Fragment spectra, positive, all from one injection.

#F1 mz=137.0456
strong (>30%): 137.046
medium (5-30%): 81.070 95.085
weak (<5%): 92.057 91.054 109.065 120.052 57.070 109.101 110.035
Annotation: C5H5N4O+; most likely C5H4N4O as [M+H]+. No structure assigned. It comes off at 421 s.

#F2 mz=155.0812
strong (>30%): 155.081 [precursor] 137.071 [C7H9N2O+ loss of H2O]
medium (5-30%): 113.964 131.974 107.060 [C6H7N2+ loss of CH4O2] 125.071 [C6H9N2O+ loss of CH2O] 72.937 108.068 [C6H8N2+•] 90.948 109.076 [C6H9N2+ loss of CH2O2]
Annotation: C7H11N2O2+; most likely C7H10N2O2 as [M+H]+. No structure assigned. It comes off at 418 s.

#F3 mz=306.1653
strong (>30%): 173.128 [C8H17N2O2+ loss of C4H7NO4]
medium (5-30%): 201.123 [C9H17N2O3+ loss of C3H7NO3] 189.087 [C7H13N2O4+ loss of C5H11NO2] 161.092 [C6H13N2O3+ loss of C6H11NO3] 86.096 [C5H12N+] 288.154 [C12H22N3O5+ loss of H2O] 143.081 [C6H11N2O2+ loss of C6H13NO4] 116.070 [C5H10NO2+ loss of C7H14N2O4] 219.134 [C9H19N2O4+ loss of C3H5NO2] 60.044 [C2H6NO+]
Annotation: Tentatively Ser-Thr-Val, CC(C)C(NC(=O)C(NC(=O)C(N)CO)C(C)O)C(=O)O or a related isomer (C12H23N3O6, [M+H]+). It comes off at 417 s.
Chance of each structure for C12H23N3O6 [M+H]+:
0.36 Ser-Thr-Val, CC(C)C(NC(=O)C(NC(=O)C(N)CO)C(C)O)C(=O)O
0.64 not listed

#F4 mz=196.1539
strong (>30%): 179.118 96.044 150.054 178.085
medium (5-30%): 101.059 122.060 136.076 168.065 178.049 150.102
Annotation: Small ions: 150.102 C8H12N3+. No formula scored well. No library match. It comes off at 420 s.

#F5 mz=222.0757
strong (>30%): 222.076 [precursor]
medium (5-30%): 176.070 [C10H10NO2+ loss of CH2O2] 194.080 [C10H12NO3+ loss of CO] 84.080
weak (<5%): 204.065 [C11H10NO3+ loss of H2O] 176.106 204.083 217.039 204.040 194.118
Annotation: C11H12NO4+; most likely C11H11NO4 as [M+H]+. No structure assigned. It comes off at 419 s.

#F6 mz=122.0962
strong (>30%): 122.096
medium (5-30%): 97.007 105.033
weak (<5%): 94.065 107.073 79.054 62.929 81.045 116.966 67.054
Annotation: C8H12N+; most likely C8H11N as [M+H]+. No structure assigned. It comes off at 420 s.

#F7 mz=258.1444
strong (>30%): 258.146 [precursor]
medium (5-30%): 129.102 [C6H13N2O+ loss of C5H7NO3] 240.136 84.081 [C5H10N+ loss of C6H10N2O4] 145.097 [C6H13N2O2+ loss of C5H7NO2] 240.086 86.096 [C5H12N+ loss of C6H8N2O4]
weak (<5%): 241.118 [C11H17N2O4+ loss of NH3] 212.142 128.070 [C6H10NO2+ loss of C5H10N2O2]
Annotation: C11H20N3O4+; most likely C11H19N3O4 as [M+H]+. No structure assigned. Class: Carboxylic acids and derivatives. It comes off at 421 s.
Chance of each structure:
0.11 lysylglutamic acid, NCCCCC(N)C(=O)NC(CCC(=O)O)C(=O)O as [M+H-H2O]+
0.04 gamma-Glutamyllysine, NCCCCC(NC(=O)CCC(N)C(=O)O)C(=O)O as [M+H-H2O]+
0.04 CC1NC(=O)C(CCCCN)NC(=O)COC1=O as [M+H]+ (in silico)
0.81 not listed

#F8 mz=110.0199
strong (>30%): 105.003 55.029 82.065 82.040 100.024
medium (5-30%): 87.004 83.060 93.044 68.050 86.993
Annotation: No formula scored well. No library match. It comes off at 417 s.

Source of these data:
Source: Homo sapiens
Extract: wet
Method: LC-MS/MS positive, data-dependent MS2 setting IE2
Treatment: omnivore diet
Material: stool
Data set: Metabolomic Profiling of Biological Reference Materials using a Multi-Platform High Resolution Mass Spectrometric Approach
Keywords: Metabolomics, Biofluid
MassIVE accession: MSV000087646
